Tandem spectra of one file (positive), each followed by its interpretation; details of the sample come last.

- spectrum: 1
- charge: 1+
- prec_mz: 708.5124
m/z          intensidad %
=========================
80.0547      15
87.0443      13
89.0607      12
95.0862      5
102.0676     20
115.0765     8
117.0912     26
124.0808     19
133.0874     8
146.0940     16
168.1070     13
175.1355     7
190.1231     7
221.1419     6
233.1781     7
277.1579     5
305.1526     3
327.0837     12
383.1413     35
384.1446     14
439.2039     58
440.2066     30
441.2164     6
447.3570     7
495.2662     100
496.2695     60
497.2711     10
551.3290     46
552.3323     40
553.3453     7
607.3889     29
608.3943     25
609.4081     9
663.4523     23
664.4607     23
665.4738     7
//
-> Losses from the precursor: C2H7N to 663.4523. Fragments with one fitting formula: 117.0912 C6H13O2+, 95.0862 C7H11+, 87.0443 C4H7O2+. Observed at 6.0 min.

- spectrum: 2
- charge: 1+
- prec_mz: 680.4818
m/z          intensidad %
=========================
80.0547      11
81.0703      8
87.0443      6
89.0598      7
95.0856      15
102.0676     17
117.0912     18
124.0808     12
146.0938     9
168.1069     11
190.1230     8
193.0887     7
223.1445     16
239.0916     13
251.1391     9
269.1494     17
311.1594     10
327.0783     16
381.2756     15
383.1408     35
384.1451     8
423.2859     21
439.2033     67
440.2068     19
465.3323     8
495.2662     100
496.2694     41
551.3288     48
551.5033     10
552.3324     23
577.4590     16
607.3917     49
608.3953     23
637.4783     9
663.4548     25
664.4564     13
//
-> [M+NH4]+ of C42H63O4P; best candidate, uncertain: Tris(2,4-di-tert-butylphenyl)phosphate, CC(C)(C)c1ccc(OP(=O)(Oc2ccc(C(C)(C)C)cc2C(C)(C)C)Oc2ccc(C(C)(C)C)cc2C(C)(C)C)c(C(C)(C)C)c1. Observed at 6.1 min.
Assigned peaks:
663.4548 = C42H64O4P+ (NH3 lost)
607.3917 = C38H56O4P+ (C4H11N lost)
551.3288 = C34H48O4P+ (C8H19N lost)
495.2662 = C30H40O4P+ (C12H27N lost)
439.2033 = C26H32O4P+
383.1408 = C22H24O4P+
327.0783 = C18H16O4P+
190.1230 = C12H16NO+
95.0856 = C7H11+
81.0703 = C6H9+
Structure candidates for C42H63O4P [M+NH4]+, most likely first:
Tris(2,4-di-tert-butylphenyl)phosphate, CC(C)(C)c1ccc(OP(=O)(Oc2ccc(C(C)(C)C)cc2C(C)(C)C)Oc2ccc(C(C)(C)C)cc2C(C)(C)C)c(C(C)(C)C)c1, p=0.58
not listed, p=0.42

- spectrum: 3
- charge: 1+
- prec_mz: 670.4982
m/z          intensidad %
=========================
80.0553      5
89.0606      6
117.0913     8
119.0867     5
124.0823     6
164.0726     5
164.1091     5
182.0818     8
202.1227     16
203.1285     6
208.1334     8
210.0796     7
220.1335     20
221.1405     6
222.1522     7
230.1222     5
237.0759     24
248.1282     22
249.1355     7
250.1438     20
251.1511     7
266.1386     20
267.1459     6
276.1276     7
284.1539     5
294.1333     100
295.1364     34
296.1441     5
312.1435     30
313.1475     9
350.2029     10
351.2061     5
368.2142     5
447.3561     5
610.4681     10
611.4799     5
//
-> Fragments with one fitting formula: 117.0913 C6H13O2+, 89.0606 C4H9O2+. Observed at 6.1 min.

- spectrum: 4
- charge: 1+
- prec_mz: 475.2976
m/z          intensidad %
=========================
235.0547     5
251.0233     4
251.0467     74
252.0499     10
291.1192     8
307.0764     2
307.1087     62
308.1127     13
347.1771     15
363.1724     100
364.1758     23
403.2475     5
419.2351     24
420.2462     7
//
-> Ion C28H44O4P+, likely [M+H]+ of C28H43O4P; structure open. Likely class: Organic phosphoric acids and derivatives. Observed at 6.1 min.
Assigned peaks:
419.2351 = C24H36O4P+ (C4H8 lost)
363.1724 = C20H28O4P+ (C8H16 lost)
347.1771 = C20H28O3P+ (C8H16O lost)
307.1087 = C16H20O4P+ (C12H24 lost)
251.0467 = C12H12O4P+
Structure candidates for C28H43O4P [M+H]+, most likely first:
bis(2,4-ditert-butylphenyl) hydrogen phosphate, CC(C)(C)c1ccc(OP(=O)(O)Oc2ccc(C(C)(C)C)cc2C(C)(C)C)c(C(C)(C)C)c1, p=0.30
bis(2,6-ditert-butylphenyl) hydrogen phosphate, CC(C)(C)c1cccc(C(C)(C)C)c1OP(=O)(O)Oc1c(C(C)(C)C)cccc1C(C)(C)C, p=0.07
CC(C)(C)CC(C)(C)c1ccc(OP(=O)(O)Oc2ccc(C(C)(C)CC(C)(C)C)cc2)cc1, p=0.04
bis(3,5-ditert-butylphenyl) hydrogen phosphate, CC(C)(C)c1cc(OP(=O)(O)Oc2cc(C(C)(C)C)cc(C(C)(C)C)c2)cc(C(C)(C)C)c1, p=0.03
not listed, p=0.56

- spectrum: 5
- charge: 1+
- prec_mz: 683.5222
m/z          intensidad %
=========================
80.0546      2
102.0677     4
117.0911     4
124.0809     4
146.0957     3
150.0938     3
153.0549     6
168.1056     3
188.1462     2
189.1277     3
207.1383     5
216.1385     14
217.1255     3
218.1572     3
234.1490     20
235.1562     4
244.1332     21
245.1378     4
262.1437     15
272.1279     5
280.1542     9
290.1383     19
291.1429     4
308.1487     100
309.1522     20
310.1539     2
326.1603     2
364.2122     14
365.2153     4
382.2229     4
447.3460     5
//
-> Ion formula probably C38H71N2O8+. Observed at 6.1 min.
Assigned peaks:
447.3460 = C28H47O4+
382.2229 = C20H32NO6+
364.2122 = C20H30NO5+
308.1487 = C16H22NO5+
290.1383 = C16H20NO4+
280.1542 = C15H22NO4+
272.1279 = C16H18NO3+
262.1437 = C15H20NO3+
244.1332 = C15H18NO2+
234.1490 = C14H20NO2+
216.1385 = C14H18NO+
207.1383 = C13H19O2+
153.0549 = C8H9O3+
117.0911 = C6H13O2+

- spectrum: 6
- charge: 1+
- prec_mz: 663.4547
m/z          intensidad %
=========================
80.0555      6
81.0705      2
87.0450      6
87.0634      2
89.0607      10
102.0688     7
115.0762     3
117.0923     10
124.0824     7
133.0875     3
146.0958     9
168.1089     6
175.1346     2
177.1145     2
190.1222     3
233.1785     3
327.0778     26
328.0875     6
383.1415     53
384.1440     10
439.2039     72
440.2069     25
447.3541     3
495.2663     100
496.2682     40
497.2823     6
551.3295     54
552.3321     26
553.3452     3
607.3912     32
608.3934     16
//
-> [M+H]+ of C42H63O4P, probably Tris(2,4-di-tert-butylphenyl)phosphate, CC(C)(C)c1ccc(OP(=O)(Oc2ccc(C(C)(C)C)cc2C(C)(C)C)Oc2ccc(C(C)(C)C)cc2C(C)(C)C)c(C(C)(C)C)c1. Likely class: Organic phosphoric acids and derivatives. Observed at 6.1 min.
Assigned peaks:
607.3912 = C38H56O4P+ (C4H8 lost)
551.3295 = C34H48O4P+ (C8H16 lost)
497.2823 = C30H42O4P+ (C12H22 lost)
495.2663 = C30H40O4P+ (C12H24 lost)
439.2039 = C26H32O4P+
383.1415 = C22H24O4P+
327.0778 = C18H16O4P+
Structure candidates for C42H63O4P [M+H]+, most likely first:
Tris(2,4-di-tert-butylphenyl)phosphate, CC(C)(C)c1ccc(OP(=O)(Oc2ccc(C(C)(C)C)cc2C(C)(C)C)Oc2ccc(C(C)(C)C)cc2C(C)(C)C)c(C(C)(C)C)c1, p=0.81
not listed, p=0.19

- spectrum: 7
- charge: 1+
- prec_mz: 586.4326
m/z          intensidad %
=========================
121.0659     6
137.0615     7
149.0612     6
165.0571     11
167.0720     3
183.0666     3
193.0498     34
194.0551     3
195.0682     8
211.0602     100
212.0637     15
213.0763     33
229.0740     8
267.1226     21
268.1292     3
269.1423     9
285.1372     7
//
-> Ion formula probably C32H60NO8+. Observed at 6.2 min.
Assigned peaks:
267.1226 = C14H19O5+
213.0763 = C10H13O5+
211.0602 = C10H11O5+
193.0498 = C10H9O4+
165.0571 = C12H7N+•

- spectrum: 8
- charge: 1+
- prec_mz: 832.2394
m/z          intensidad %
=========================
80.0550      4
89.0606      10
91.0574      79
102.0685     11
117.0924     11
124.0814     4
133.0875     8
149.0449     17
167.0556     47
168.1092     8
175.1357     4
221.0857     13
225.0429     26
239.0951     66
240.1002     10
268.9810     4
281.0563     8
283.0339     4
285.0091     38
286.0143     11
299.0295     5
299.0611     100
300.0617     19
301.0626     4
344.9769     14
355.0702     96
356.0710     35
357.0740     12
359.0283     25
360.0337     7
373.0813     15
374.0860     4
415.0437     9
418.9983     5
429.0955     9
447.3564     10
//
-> Likely siloxane background ion. Observed at 6.2 min.

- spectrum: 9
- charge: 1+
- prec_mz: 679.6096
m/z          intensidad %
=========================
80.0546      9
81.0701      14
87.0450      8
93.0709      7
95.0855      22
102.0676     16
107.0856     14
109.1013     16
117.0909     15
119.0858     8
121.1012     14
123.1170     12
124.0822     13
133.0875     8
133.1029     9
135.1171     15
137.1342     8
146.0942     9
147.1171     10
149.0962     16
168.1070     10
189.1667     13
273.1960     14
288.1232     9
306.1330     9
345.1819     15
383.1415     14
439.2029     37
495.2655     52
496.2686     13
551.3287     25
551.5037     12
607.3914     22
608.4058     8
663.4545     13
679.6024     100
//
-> Fragments with one fitting formula: 149.0962 C10H13O+, 147.1171 C11H15+, 135.1171 C10H15+, 123.1170 C9H15+, 121.1012 C9H13+, 119.0858 C9H11+, 109.1013 C8H13+, 107.0856 C8H11+, 95.0855 C7H11+, 81.0701 C6H9+. Observed at 6.2 min.

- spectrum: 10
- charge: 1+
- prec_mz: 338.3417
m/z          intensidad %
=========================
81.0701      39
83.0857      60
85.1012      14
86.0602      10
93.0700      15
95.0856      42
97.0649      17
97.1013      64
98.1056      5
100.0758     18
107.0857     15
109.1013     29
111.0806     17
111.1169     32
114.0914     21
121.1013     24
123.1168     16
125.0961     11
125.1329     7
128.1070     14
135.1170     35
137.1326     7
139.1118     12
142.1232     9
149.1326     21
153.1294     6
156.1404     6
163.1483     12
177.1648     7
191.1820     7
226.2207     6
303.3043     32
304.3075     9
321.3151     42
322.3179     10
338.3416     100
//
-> Ion C22H44NO+, likely [M+H]+ of C22H43NO; structure open. Likely class: Fatty Acyls. Observed at 6.2 min.
Assigned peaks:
338.3416 = C22H44NO+ (precursor)
321.3151 = C22H41O+ (NH3 lost)
303.3043 = C22H39+ (H2O + NH3 lost)
177.1648 = C13H21+ (C9H23NO lost)
163.1483 = C12H19+ (C10H25NO lost)
149.1326 = C11H17+ (C11H27NO lost)
142.1232 = C8H16NO+ (C14H28 lost)
139.1118 = C9H15O+ (C13H29N lost)
137.1326 = C10H17+
135.1170 = C10H15+
128.1070 = C7H14NO+
125.1329 = C9H17+
125.0961 = C8H13O+
123.1168 = C9H15+
121.1013 = C9H13+
114.0914 = C6H12NO+
111.1169 = C8H15+
111.0806 = C7H11O+
109.1013 = C8H13+
107.0857 = C8H11+
100.0758 = C5H10NO+
97.1013 = C7H13+
97.0649 = C6H9O+
95.0856 = C7H11+
93.0700 = C7H9+
86.0602 = C4H8NO+
85.1012 = C6H13+
83.0857 = C6H11+
81.0701 = C6H9+

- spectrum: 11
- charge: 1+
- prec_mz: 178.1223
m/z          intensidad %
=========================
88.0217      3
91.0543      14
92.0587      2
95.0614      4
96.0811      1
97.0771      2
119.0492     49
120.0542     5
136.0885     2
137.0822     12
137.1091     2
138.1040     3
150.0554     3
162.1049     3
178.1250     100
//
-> Losses from the precursor: C3H9N to 119.0492. Fragments with one fitting formula: 91.0543 C7H7+. Often a marker: 91.0543 (benzyl or tropylium); isomers are possible. Formula candidates: C11H16NO+ (score 0.46, explains 48%). Observed at 6.3 min.

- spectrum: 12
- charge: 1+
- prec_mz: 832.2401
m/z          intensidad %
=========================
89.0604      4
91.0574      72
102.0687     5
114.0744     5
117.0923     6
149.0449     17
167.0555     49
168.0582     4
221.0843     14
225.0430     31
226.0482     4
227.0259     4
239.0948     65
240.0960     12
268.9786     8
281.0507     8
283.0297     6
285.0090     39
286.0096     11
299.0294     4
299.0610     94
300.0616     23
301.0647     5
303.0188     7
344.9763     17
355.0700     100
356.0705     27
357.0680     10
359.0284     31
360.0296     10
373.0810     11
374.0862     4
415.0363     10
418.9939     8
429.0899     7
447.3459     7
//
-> Likely siloxane background ion. Observed at 6.4 min.

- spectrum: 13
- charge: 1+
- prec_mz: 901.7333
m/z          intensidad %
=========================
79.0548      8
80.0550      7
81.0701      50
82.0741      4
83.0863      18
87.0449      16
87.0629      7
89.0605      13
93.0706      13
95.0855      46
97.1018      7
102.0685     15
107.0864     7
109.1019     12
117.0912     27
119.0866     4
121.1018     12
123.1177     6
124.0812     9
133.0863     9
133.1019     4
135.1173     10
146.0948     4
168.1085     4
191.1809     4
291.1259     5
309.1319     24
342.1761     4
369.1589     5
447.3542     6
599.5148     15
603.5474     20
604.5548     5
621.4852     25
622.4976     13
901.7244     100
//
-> Ion formula probably C59H97O6+. This scan alone may not settle the call. Observed at 6.4 min.
Assigned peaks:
901.7244 = C59H97O6+ (precursor)
622.4976 = C41H66O4+•
621.4852 = C41H65O4+
603.5474 = C43H71O+
309.1319 = C16H21O6+
135.1173 = C10H15+
133.1019 = C10H13+
123.1177 = C9H15+
121.1018 = C9H13+
119.0866 = C9H11+
117.0912 = C6H13O2+
109.1019 = C8H13+
107.0864 = C8H11+
97.1018 = C7H13+
95.0855 = C7H11+
93.0706 = C7H9+
87.0449 = C4H7O2+
83.0863 = C6H11+
81.0701 = C6H9+
79.0548 = C6H7+

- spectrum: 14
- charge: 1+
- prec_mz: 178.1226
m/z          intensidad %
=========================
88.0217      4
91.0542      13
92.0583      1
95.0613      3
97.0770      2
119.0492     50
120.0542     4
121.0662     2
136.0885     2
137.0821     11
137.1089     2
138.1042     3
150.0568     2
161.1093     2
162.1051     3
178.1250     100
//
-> Losses from the precursor: C3H9N to 119.0492. Fragments with one fitting formula: 91.0542 C7H7+. Often a marker: 91.0542 (benzyl or tropylium); isomers are possible. Formula candidates: C11H16NO+ (score 0.41, explains 42%). Observed at 6.4 min.

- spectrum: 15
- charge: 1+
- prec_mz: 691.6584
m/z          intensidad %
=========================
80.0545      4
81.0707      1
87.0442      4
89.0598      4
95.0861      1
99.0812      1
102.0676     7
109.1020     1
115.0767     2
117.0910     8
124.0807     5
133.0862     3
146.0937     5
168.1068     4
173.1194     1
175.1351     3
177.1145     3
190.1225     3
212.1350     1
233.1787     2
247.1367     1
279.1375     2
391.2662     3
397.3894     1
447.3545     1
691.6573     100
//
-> Fragments with one fitting formula: 133.0862 C6H13O3+, 109.1020 C8H13+, 99.0812 C6H11O+, 95.0861 C7H11+, 89.0598 C4H9O2+, 87.0442 C4H7O2+, 81.0707 C6H9+. Often a marker: 133.0862 (polyethylene glycol unit), 89.0598 (polyethylene glycol unit); isomers are possible. Observed at 6.5 min.

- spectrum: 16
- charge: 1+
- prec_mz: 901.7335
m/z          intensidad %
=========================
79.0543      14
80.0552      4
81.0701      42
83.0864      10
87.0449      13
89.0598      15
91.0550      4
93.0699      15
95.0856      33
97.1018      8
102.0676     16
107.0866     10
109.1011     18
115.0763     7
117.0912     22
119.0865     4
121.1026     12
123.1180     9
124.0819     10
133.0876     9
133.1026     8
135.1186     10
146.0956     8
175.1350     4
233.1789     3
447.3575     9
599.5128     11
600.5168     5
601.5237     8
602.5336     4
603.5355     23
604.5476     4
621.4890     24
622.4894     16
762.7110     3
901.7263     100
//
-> Ion formula probably C59H97O6+. This scan alone may not settle the call. Observed at 6.5 min.
Assigned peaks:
901.7263 = C59H97O6+ (precursor)
621.4890 = C41H65O4+
603.5355 = C39H71O4+
119.0865 = C9H11+
117.0912 = C6H13O2+
115.0763 = C6H11O2+
109.1011 = C8H13+
97.1018 = C7H13+
95.0856 = C7H11+
93.0699 = C7H9+
91.0550 = C7H7+
87.0449 = C4H7O2+
83.0864 = C6H11+
81.0701 = C6H9+
79.0543 = C6H7+

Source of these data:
Organism: Zea mays with Bacillus subtilis
Mass spectrometer: Q-Exactive
Preparation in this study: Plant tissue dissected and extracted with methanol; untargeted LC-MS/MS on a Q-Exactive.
Sample: treatment: Bacillus subtilis inoculation; extract: methanol; material: corn plant tissue
Data set: Corn-Bacillus Interaction V
Accession: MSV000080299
